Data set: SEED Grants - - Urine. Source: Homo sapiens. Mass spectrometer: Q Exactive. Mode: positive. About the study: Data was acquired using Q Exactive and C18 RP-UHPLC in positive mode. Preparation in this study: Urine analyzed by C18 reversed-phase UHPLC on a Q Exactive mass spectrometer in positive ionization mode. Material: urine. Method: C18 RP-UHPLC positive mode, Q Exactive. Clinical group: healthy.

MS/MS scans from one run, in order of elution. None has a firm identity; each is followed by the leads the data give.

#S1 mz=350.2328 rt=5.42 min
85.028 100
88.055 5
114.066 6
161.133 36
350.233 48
Tentative composition C20H32NO4+.
Peaks:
- 350.233 precursor
- 161.133 C12H17+
- 85.028 C4H5O2+

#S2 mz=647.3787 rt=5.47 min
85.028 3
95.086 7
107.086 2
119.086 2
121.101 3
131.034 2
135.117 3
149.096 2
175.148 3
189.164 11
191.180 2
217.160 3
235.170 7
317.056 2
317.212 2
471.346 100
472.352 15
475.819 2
Tentative composition C36H55O10+.
Peaks:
- 471.346 C30H47O4+
- 235.170 C15H23O2+
- 189.164 C14H21+
- 95.086 C7H11+
Chance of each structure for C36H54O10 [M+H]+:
- 34% CC1(C(=O)OC2OC(C(=O)O)C(O)C(O)C2O)CCC2(C)CCC3(C)C(=CC(=O)C4C5(C)CCC(O)C(C)(C)C5CCC43C)C2C1
- 66% something else

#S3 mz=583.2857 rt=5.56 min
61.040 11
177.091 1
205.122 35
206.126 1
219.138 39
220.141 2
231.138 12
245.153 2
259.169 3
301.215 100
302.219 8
Candidate ion formulas, none certain: C28H43N2O11+ 0.18. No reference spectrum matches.

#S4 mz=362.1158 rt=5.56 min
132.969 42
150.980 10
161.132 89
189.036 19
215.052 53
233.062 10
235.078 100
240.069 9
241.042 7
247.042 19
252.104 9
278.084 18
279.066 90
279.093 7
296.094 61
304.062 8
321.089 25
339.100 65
Probably not a sample metabolite as such: iron adduct ion, FeC18H26O4+.

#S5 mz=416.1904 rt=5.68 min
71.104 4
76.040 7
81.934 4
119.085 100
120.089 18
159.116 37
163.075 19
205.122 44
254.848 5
By mass alone: 159.116 C12H15+, 119.085 C9H11+, 76.040 C2H6NO2+. No confident formula. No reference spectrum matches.

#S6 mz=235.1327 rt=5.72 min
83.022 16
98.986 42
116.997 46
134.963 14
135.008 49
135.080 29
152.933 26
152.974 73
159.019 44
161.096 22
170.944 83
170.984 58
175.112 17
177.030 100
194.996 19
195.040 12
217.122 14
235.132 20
Mass differences fit H2O to 217.122, C2H4O2 to 175.112. No confident formula. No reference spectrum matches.

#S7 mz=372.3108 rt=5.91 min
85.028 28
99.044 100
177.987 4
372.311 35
Tentative composition C21H42NO4+. Class: Fatty Acyls. This scan alone may not settle the call.
Peaks:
- 372.311 precursor
- 99.044 C5H7O2+
- 85.028 C4H5O2+

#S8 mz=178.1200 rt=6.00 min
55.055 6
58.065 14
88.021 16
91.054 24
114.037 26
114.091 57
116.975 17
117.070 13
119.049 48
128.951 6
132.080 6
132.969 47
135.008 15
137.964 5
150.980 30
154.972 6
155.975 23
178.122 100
By mass alone: 132.080 C9H10N+, 58.065 C3H8N+, 55.055 C4H7+. No confident formula. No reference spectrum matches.
